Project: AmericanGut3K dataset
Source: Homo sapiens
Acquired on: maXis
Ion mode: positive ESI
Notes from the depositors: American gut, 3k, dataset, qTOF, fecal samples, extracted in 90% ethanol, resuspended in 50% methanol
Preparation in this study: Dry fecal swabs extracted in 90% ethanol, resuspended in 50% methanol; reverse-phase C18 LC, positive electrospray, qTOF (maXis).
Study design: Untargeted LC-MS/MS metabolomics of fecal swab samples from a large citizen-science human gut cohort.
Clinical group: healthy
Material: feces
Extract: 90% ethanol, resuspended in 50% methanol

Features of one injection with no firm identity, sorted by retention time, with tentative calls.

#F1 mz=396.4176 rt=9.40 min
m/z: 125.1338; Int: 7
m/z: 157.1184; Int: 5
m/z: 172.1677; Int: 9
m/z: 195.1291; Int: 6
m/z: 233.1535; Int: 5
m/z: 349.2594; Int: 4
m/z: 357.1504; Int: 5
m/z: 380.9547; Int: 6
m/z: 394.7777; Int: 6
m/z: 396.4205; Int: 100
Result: Tentative composition C26H54NO+. This scan alone may not settle the call.

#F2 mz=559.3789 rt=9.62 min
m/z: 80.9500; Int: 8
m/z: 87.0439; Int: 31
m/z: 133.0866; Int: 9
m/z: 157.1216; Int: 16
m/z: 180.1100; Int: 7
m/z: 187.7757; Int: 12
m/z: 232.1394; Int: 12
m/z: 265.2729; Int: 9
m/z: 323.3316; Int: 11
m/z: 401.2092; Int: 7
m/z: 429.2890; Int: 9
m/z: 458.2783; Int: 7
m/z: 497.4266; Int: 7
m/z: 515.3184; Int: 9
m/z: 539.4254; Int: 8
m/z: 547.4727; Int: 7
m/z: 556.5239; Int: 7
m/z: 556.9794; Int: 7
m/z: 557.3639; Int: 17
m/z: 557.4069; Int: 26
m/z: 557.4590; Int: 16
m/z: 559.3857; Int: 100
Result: Fragments with one fitting formula: 133.0866 C6H13O3+, 87.0439 C4H7O2+. Often a marker: 133.0866 (polyethylene glycol unit); isomers are possible. No formula scored well. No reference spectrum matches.

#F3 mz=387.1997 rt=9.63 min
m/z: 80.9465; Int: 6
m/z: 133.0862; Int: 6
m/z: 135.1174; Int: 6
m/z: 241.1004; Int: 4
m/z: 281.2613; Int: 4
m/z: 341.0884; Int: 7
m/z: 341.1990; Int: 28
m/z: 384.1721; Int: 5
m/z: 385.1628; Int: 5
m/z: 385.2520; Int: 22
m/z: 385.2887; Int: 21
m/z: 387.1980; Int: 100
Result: Fragments with one fitting formula: 135.1174 C10H15+, 133.0862 C6H13O3+. Often a marker: 133.0862 (polyethylene glycol unit); isomers are possible. No formula scored well. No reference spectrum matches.

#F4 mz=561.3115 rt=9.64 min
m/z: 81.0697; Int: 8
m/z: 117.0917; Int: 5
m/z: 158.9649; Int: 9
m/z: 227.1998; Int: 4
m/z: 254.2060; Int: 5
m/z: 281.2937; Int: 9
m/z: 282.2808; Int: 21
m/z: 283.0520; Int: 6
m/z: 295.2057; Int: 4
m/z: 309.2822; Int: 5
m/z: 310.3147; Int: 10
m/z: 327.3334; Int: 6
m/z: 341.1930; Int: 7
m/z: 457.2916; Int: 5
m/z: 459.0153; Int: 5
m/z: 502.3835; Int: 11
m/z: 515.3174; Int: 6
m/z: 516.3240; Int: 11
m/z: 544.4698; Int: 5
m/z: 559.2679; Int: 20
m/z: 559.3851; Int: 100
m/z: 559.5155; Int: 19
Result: Fragments with one fitting formula: 117.0917 C6H13O2+, 81.0697 C6H9+. No formula scored well. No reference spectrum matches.

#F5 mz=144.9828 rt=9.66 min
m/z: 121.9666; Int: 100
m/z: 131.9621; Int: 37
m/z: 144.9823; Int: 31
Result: Tentative composition C5H2N2NaS+. This scan alone may not settle the call. Some main peaks are unassigned, so the spectrum may be mixed.

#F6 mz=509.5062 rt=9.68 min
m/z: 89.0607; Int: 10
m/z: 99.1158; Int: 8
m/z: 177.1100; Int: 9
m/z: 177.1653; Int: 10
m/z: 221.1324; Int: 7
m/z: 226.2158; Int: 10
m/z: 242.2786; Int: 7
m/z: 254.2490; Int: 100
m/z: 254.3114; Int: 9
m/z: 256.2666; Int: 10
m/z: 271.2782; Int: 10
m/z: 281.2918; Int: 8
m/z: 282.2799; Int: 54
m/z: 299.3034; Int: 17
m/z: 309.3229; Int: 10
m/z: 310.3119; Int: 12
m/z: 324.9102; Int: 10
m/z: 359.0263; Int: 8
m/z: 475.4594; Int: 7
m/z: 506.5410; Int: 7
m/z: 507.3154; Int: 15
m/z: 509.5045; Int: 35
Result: Tentative composition C32H65N2O2+. This scan alone may not settle the call.

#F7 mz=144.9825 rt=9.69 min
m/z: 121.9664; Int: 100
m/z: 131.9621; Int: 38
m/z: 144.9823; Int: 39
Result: Likely inorganic or metal-containing ion.

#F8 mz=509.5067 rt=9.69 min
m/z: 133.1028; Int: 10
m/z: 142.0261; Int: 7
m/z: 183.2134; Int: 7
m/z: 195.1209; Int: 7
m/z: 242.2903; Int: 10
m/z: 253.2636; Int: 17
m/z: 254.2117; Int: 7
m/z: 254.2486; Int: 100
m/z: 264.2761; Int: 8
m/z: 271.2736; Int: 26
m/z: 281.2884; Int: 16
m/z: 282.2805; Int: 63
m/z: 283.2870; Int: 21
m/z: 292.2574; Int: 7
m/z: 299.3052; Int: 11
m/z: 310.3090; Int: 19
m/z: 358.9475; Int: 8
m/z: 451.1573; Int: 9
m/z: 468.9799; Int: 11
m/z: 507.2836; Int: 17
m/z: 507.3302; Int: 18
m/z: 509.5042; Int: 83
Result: Tentative composition C32H65N2O2+. This scan alone may not settle the call.
Peaks:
  509.5042 = C32H65N2O2+ (precursor)
  310.3090 = C20H40NO+
  299.3052 = C18H39N2O+
  271.2736 = C16H35N2O+
  254.2486 = C16H32NO+
  254.2117 = C15H28NO2+
  253.2636 = C16H33N2+

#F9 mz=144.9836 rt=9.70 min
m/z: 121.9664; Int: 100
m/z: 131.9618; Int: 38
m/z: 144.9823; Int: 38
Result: Likely inorganic or metal-containing ion.

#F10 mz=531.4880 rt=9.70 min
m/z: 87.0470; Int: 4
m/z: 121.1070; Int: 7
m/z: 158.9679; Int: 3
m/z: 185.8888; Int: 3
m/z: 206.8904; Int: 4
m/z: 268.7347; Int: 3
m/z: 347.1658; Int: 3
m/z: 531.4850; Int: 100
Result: Tentative composition C32H64N2NaO2+. This ion alone may not settle the call.

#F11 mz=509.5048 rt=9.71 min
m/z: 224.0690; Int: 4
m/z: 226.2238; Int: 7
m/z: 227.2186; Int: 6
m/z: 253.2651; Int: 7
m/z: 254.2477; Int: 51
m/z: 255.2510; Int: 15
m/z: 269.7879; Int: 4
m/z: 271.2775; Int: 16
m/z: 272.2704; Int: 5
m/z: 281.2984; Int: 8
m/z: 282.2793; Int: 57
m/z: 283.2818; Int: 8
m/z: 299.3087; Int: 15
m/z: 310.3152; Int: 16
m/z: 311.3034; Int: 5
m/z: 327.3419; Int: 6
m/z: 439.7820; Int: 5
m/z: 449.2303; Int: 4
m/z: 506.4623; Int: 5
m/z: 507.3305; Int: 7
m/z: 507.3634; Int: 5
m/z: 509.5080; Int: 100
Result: Formula candidates: C32H65N2O2+ (30% of fragment height). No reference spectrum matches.

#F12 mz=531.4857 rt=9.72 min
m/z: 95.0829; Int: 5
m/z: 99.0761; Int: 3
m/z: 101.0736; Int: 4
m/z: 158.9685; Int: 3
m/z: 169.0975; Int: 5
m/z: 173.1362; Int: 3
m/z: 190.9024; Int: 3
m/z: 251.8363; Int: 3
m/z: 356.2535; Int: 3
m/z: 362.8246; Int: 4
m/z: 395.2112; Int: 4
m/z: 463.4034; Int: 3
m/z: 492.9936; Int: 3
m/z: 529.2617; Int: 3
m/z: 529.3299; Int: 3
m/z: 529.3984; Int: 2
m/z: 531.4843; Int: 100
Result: Composition C32H64N2NaO2+; not identified further. This ion alone may not settle the call.

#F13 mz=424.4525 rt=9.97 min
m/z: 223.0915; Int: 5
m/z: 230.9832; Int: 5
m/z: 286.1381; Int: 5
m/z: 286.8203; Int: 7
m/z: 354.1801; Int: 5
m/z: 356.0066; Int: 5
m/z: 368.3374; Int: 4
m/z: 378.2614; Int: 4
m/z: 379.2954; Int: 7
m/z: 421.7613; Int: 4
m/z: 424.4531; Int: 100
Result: Tentative composition C28H58NO+. This scan alone may not settle the call.

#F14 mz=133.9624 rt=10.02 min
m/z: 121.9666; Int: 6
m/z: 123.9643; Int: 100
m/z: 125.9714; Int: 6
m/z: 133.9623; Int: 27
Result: Likely inorganic or metal-containing ion. This scan alone may not settle the call.

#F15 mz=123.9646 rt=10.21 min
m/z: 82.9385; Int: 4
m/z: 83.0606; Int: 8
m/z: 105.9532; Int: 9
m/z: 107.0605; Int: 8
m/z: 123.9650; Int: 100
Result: Likely inorganic or metal-containing ion. This scan alone may not settle the call.
